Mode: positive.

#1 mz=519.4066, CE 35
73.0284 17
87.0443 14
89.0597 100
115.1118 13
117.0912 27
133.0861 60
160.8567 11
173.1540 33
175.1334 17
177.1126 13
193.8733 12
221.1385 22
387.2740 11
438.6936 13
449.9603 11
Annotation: Low-mass fragments fit 173.1540 C10H21O2+, 117.0912 C6H13O2+, 115.1118 C7H15O+, 89.0597 C4H9O2+, 87.0443 C4H7O2+, 73.0284 C3H5O2+. Often a marker: 89.0597 (polyethylene glycol unit); isomers are possible. The spectrum may be mixed. Observed at 2.5 min.

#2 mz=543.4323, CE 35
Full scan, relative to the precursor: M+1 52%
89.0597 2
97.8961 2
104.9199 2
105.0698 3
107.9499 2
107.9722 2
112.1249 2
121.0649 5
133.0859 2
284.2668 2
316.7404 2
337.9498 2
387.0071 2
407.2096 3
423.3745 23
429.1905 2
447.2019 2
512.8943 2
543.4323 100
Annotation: Ranked ion formulas (unconfirmed): C37H55N2O+ (score 0.18, explains 33%). Low-mass fragments fit 121.0649 C8H9O+, 105.0698 C8H9+, 89.0597 C4H9O2+. Observed at 2.5 min.

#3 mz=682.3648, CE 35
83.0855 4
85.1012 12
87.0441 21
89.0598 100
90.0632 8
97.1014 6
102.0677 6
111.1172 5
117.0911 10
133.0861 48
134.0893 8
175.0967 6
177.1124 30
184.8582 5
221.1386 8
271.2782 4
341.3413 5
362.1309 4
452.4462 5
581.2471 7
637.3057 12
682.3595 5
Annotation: Ranked ion formulas (unconfirmed): C31H56NO15+ (score 0.38, explains 78%). Low-mass fragments fit 117.0911 C6H13O2+, 97.1014 C7H13+, 89.0598 C4H9O2+, 87.0441 C4H7O2+, 85.1012 C6H13+. Often a marker: 89.0598 (polyethylene glycol unit); isomers are possible. The spectrum may be mixed. Observed at 2.4 min.

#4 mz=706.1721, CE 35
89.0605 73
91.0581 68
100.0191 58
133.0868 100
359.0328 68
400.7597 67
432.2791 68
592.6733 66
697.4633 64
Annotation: Reads as siloxane background ion. This scan alone may not settle the call. Observed at 2.4 min.

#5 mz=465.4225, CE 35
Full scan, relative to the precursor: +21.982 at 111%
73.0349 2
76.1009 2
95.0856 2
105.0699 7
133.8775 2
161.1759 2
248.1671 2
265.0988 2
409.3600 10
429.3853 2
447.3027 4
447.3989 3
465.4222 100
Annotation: Precursor loses C4H8 to 409.3600. Low-mass fragments fit 161.1759 C7H21N4+, 105.0699 C8H9+, 95.0856 C7H11+. Observed at 2.5 min.

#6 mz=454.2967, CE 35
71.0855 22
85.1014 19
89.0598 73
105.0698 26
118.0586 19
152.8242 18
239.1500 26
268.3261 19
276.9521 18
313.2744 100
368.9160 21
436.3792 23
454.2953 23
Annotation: Ranked ion formulas (unconfirmed): C28H40NO4+ (score 0.45, explains 51%). Low-mass fragments fit 105.0698 C8H9+, 89.0598 C4H9O2+, 85.1014 C6H13+, 71.0855 C5H11+. Often a marker: 89.0598 (polyethylene glycol unit); isomers are possible. Observed at 2.4 min.

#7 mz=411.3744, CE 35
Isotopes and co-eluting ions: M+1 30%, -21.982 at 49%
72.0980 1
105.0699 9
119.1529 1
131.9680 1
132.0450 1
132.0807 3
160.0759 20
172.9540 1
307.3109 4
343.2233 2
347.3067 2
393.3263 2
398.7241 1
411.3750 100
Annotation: Low-mass fragments fit 132.0807 C9H10N+, 105.0699 C8H9+. Observed at 2.5 min.

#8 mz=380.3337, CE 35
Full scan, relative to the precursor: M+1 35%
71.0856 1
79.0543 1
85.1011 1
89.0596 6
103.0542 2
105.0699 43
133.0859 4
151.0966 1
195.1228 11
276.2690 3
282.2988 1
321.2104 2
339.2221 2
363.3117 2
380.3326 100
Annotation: Low-mass fragments fit 105.0699 C8H9+, 89.0596 C4H9O2+. Observed at 2.4 min.

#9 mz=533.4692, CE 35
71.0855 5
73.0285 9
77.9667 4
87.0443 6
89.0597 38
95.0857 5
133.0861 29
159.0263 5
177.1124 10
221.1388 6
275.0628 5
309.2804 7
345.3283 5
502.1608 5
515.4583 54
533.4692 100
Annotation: Precursor loses H2O to 515.4583. Low-mass fragments fit 95.0857 C7H11+, 89.0597 C4H9O2+, 87.0443 C4H7O2+, 73.0285 C3H5O2+, 71.0855 C5H11+. Often a marker: 89.0597 (polyethylene glycol unit); isomers are possible. The spectrum may be mixed. Observed at 2.5 min.

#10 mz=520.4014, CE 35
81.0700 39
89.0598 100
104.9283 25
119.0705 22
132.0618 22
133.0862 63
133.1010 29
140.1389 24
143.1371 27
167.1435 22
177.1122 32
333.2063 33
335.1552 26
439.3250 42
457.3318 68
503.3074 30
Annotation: Low-mass fragments fit 167.1435 C11H19O+, 119.0705 C5H11O3+, 89.0598 C4H9O2+, 81.0700 C6H9+. Often a marker: 89.0598 (polyethylene glycol unit); isomers are possible. Observed at 2.5 min.

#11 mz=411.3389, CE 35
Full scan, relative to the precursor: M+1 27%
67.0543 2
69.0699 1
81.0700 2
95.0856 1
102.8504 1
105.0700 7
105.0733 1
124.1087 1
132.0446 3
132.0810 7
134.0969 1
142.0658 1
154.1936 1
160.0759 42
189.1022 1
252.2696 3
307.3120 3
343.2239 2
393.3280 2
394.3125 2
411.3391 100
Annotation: Ranked ion formulas (unconfirmed): C27H43N2O+ (score 0.83, explains 80%). The first would be C27H42N2O as [M+H]+. Assuming C27H43N2O+: assigned ions: 393.3280 C27H41N2+, 307.3120 C20H39N2+, 252.2696 C17H34N+, 160.0759 C10H10NO+, 132.0810 C9H10N+, 132.0446 C8H6NO+, 105.0700 C8H9+, 67.0543 C5H7+. Observed at 2.4 min.

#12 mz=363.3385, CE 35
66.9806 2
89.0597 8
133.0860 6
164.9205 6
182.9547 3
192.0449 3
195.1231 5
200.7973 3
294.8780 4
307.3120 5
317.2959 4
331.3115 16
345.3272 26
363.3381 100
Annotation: Precursor loses H2O to 345.3272, CH4O to 331.3115. Low-mass fragments fit 89.0597 C4H9O2+. Often a marker: 89.0597 (polyethylene glycol unit); isomers are possible. The spectrum may be mixed. Observed at 2.5 min.

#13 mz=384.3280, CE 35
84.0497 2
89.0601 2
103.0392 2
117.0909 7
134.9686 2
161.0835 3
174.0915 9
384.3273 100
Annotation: Best ion formula, uncertain: C26H42NO+. This scan alone may not settle the call. The spectrum may be mixed. Observed at 2.5 min.

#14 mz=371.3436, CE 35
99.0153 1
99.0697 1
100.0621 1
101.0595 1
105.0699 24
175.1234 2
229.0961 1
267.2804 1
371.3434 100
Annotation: Low-mass fragments fit 105.0699 C8H9+, 101.0595 C5H9O2+. Observed at 2.5 min.

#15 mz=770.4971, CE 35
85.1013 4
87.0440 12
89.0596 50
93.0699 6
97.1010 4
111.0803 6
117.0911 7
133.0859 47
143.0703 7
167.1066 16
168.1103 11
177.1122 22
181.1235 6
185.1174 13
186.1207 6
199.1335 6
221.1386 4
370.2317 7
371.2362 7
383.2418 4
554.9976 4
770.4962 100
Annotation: Tentatively Monactin, CCC1CC2CCC(O2)C(C)C(=O)OC(C)CC2CCC(O2)C(C)C(=O)OC(C)CC2CCC(O2)C(C)C(=O)OC(C)CC2CCC(O2)C(C)C(=O)O1 (C41H66O12, [M+NH4]+). What was isolated is the M+2 isotope of that ion. The spectrum may be mixed. Observed at 2.5 min.

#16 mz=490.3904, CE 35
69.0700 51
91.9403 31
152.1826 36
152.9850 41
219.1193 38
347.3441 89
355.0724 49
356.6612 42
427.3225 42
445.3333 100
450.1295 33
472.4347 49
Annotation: Best ion formula, uncertain: C30H52NO4+. Observed at 2.5 min.

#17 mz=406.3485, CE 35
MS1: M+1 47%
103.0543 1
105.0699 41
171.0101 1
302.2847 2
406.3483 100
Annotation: Ranked ion formulas (unconfirmed): C29H44N+ (score 0.61, explains 72%). Assuming C29H44N+: fragments: 302.2847 C21H36N+, 105.0699 C8H9+. Observed at 2.5 min.

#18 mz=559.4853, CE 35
89.0599 4
117.0915 2 C6H13O2+
121.0651 3 C8H9O+
133.0862 2
161.2021 2
172.9403 2
200.1647 2 C11H22NO2+
326.9552 2
410.7067 2
421.3587 6
422.9669 2
439.3700 2
483.9546 2
513.9078 2
523.4636 2 C35H59N2O+ (loss of 2 H2O)
541.4743 22 C35H61N2O2+ (loss of H2O)
559.4842 100 C35H63N2O3+ precursor
Annotation: Best ion formula, uncertain: C35H63N2O3+. The spectrum may be mixed. Observed at 2.4 min.

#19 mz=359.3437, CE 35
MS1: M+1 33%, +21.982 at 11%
84.0687 1
103.0539 1
105.0699 27 C8H9+
109.9822 1
117.9197 1
185.1422 1
199.1911 1
255.2800 2 C16H35N2+
285.3276 1
359.3432 100 C24H43N2+ precursor
Annotation: Best ion formula, uncertain: C24H43N2+. This scan alone may not settle the call. Observed at 2.6 min.
Ranked candidates for C24H42N2 [M+H]+: 1-[(4-methylphenyl)methyl]-4-(10-methylundecyl)piperazine, Cc1ccc(CN2CCN(CCCCCCCCCC(C)C)CC2)cc1 (0.18); Feclemine, CCN(CC)CC(CN(CC)CC)C(c1ccccc1)C1CCCCC1 (0.03); not listed (0.79)

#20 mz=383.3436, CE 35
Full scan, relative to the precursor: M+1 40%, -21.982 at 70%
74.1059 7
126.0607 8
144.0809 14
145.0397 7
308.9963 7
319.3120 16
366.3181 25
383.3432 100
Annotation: Best ion formula, uncertain: C26H43N2+. This scan alone may not settle the call. Observed at 2.6 min.

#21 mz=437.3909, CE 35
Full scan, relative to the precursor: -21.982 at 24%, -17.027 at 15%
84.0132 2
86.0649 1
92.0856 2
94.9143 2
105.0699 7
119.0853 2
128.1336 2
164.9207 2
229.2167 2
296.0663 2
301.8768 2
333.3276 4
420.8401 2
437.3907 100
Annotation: Low-mass fragments fit 119.0853 C9H11+, 105.0699 C8H9+. Observed at 2.6 min.

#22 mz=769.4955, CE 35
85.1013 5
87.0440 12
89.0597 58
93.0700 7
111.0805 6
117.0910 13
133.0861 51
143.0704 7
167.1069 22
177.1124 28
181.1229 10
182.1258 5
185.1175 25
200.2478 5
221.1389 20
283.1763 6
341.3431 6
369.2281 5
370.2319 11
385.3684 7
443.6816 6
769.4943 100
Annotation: [M+NH4]+ of C41H66O12, probably Monactin, CCC1CC2CCC(O2)C(C)C(=O)OC(C)CC2CCC(O2)C(C)C(=O)OC(C)CC2CCC(O2)C(C)C(=O)OC(C)CC2CCC(O2)C(C)C(=O)O1. What was isolated is the M+1 isotope of that ion. The spectrum may be mixed. Observed at 2.6 min.

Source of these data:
Organism: Homo sapiens
Mass spectrometer: Obitrap ID-X Tribrid
Time: 219 days post-mortem
Material: tibial bone
Decomposition stage: Skeletonised
Clinical group: deceased body donor
Method: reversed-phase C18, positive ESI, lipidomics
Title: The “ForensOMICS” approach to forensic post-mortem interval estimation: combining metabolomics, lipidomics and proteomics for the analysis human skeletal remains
